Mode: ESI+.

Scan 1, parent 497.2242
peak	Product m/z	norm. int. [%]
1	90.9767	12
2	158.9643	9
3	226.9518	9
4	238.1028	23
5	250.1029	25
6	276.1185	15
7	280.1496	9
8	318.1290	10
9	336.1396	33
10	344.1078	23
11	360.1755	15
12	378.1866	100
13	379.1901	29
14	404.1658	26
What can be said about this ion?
Tentative composition C31H30FN2O3+. Another ion of the same compound would help confirm this. Estimated probability 0.81. tR 5.3 min.
Peaks: 238.1028: C16H13FN+ | 250.1029: C17H13FN+ | 276.1185: C19H15FN+ | 280.1496: C19H19FN+ | 344.1078: C22H15FNO2+

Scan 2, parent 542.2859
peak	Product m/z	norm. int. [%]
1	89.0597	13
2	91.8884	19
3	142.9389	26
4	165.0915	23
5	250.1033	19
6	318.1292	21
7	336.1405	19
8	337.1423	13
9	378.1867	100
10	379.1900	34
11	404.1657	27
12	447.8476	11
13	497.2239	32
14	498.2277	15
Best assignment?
By mass alone: 165.0915 C10H13O2+, 89.0597 C4H9O2+. tR 5.4 min.

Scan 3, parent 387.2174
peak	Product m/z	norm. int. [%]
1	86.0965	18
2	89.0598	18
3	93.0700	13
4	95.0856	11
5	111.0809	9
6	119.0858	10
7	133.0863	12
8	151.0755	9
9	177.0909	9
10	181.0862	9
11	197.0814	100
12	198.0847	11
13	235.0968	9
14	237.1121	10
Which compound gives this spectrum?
By mass alone: 133.0863 C6H13O3+, 119.0858 C9H11+, 111.0809 C7H11O+, 95.0856 C7H11+, 93.0700 C7H9+, 89.0598 C4H9O2+, 86.0965 C5H12N+. Often a marker: 89.0598 (polyethylene glycol unit), 86.0965 (leucine or isoleucine immonium); isomers are possible. tR 5.6 min.

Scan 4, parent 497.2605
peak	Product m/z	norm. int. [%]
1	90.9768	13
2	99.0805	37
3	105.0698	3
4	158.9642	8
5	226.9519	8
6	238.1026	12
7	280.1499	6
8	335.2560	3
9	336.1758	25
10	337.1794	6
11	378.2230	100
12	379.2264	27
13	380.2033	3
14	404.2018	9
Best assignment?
Tentatively C=CCC(O)CCn1c(-c2ccc(F)cc2)c(-c2ccccc2)c(C(=O)Nc2ccccc2)c1C(C)C or a related isomer (C32H33FN2O2, [M+H]+). Estimated probability 0.51. tR 5.9 min.
Chance of each structure for C32H33FN2O2 [M+H]+: 0.06 C=CCC(O)CCn1c(-c2ccc(F)cc2)c(-c2ccccc2)c(C(=O)Nc2ccccc2)c1C(C)C | 0.04 CC(=O)CCCCn1c(-c2ccc(F)cc2)c(-c2ccccc2)c(C(=O)Nc2ccccc2)c1C(C)C (in silico) | 0.90 none of these
Peaks: 99.0805: C6H11O+ | 238.1026: C16H13FN+ | 280.1499: C19H19FN+

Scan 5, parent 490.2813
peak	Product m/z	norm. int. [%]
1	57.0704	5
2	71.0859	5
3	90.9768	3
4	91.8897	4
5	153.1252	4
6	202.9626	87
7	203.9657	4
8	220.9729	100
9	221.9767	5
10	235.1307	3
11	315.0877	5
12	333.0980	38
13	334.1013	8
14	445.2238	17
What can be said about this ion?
Formula candidates: C22H45NNaO7S+ 0.10. Precursor loses C2H7N to 445.2238. By mass alone: 71.0859 C5H11+. tR 6.0 min.

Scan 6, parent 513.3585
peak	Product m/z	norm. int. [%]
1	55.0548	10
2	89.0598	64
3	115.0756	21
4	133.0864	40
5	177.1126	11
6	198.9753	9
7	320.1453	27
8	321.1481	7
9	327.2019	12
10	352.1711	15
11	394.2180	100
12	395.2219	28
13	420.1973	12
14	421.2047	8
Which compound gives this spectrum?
By mass alone: 133.0864 C6H13O3+, 115.0756 C6H11O2+, 89.0598 C4H9O2+, 55.0548 C4H7+. Often a marker: 133.0864 (polyethylene glycol unit), 89.0598 (polyethylene glycol unit); isomers are possible. tR 6.0 min.

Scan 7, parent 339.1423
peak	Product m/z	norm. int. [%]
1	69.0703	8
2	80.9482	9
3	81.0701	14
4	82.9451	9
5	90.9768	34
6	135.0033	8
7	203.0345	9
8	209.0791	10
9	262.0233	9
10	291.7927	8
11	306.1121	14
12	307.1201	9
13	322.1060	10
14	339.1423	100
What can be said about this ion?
By mass alone: 81.0701 C6H9+, 69.0703 C5H9+. tR 6.3 min.

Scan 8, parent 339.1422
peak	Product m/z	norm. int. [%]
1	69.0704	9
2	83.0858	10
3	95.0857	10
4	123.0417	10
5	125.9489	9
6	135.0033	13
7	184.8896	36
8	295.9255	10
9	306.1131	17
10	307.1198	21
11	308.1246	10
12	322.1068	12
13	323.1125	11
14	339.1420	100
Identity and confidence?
By mass alone: 95.0857 C7H11+, 83.0858 C6H11+, 69.0704 C5H9+. tR 6.8 min.

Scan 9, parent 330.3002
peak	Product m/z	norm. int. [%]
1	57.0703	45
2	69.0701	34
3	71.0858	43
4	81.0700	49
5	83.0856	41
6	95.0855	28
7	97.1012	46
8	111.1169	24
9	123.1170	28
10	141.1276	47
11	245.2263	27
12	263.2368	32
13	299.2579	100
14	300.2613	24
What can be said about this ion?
C19H40NO3+; most likely C19H36O3 as [M+NH4]+. No structure assigned. Estimated probability 0.88. tR 6.9 min.
Peaks: 57.0703: C4H9+ | 69.0701: C5H9+ | 71.0858: C5H11+ | 81.0700: C6H9+ | 83.0856: C6H11+ | 95.0855: C7H11+ | 97.1012: C7H13+ | 111.1169: C8H15+ | 123.1170: C9H15+ | 141.1276: C9H17O+ | 245.2263: C18H29+ (loss of CH11NO3) | 263.2368: C18H31O+ (loss of CH9NO2) | 299.2579: C18H35O3+ (loss of CH5N)

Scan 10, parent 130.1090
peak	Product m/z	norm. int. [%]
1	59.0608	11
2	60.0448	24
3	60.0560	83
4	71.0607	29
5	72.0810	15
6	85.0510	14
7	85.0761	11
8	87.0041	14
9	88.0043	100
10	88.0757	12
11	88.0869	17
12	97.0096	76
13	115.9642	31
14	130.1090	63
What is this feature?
C4H12N5+; most likely C4H11N5 as [M+H]+. No structure assigned. tR 6.9 min.

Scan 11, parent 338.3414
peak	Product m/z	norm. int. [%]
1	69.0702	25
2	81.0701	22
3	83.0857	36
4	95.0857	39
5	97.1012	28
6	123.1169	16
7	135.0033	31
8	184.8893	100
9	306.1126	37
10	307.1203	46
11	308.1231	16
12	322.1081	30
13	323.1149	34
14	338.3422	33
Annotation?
Tentative composition C22H44NO+. This scan alone may not settle the call. tR 7.1 min.

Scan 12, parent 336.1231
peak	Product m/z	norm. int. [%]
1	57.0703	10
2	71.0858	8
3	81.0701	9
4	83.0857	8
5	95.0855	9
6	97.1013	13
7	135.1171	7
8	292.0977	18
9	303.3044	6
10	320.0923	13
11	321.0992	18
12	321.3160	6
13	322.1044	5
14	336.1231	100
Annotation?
Tentative composition C20H18NO4+. Estimated probability 0.86. tR 7.6 min.
Peaks: 57.0703: C4H9+ | 81.0701: C6H9+ | 83.0857: C6H11+ | 95.0855: C7H11+ | 292.0977: C18H14NO3+ (loss of C2H4O) | 320.0923: C19H14NO4+ (loss of CH4) | 321.0992: C19H15NO4+• | 336.1231: C20H18NO4+ (precursor)

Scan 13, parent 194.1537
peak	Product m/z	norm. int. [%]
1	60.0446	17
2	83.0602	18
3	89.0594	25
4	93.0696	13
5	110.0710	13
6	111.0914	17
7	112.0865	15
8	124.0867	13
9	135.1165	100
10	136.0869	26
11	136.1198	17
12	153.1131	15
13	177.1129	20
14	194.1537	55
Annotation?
Tentative composition C12H20NO+. This scan alone may not settle the call. tR 8.1 min.

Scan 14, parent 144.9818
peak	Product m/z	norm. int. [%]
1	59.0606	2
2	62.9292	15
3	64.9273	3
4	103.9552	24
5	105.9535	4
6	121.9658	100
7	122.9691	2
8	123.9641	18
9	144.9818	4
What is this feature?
Reads as inorganic or metal-containing ion. Estimated probability 0.80. tR 8.2 min.

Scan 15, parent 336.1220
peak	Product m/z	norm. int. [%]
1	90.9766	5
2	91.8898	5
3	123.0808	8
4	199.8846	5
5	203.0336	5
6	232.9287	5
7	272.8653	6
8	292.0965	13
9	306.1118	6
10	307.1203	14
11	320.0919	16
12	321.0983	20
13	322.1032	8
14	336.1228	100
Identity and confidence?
Precursor loses CH2O to 306.1118. By mass alone: 123.0808 C8H11O+. tR 8.4 min.

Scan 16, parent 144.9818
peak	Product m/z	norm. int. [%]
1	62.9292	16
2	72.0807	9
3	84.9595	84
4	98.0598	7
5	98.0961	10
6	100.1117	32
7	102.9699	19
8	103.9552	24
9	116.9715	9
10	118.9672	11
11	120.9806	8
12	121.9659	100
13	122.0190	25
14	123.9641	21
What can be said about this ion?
Reads as inorganic or metal-containing ion. Estimated probability 0.80. tR 8.7 min.

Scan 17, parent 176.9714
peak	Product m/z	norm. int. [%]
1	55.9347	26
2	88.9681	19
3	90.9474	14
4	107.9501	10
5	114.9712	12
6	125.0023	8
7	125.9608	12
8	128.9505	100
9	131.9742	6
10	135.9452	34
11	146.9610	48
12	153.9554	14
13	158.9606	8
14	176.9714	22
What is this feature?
Reads as inorganic or metal-containing ion. Estimated probability 0.80. tR 8.8 min.

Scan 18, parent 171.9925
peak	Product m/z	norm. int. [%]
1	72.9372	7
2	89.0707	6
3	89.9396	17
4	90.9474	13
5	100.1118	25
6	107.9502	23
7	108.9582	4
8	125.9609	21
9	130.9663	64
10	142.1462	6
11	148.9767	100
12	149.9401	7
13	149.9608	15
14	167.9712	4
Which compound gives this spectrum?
Reads as inorganic or metal-containing ion. Estimated probability 0.80. tR 8.9 min.

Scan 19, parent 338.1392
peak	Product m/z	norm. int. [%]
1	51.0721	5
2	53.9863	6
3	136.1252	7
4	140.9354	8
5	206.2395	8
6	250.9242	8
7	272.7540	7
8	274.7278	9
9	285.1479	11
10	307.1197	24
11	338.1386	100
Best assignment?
Tentative composition C20H20NO4+. tR 9.1 min.

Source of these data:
Source: Homo sapiens
Instrument: Q Exactive
Preparation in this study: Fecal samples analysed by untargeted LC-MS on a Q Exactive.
Clinical group: inflammatory bowel disease
Material: feces
Data set: IBD Stool Samples Metabolomics
Repository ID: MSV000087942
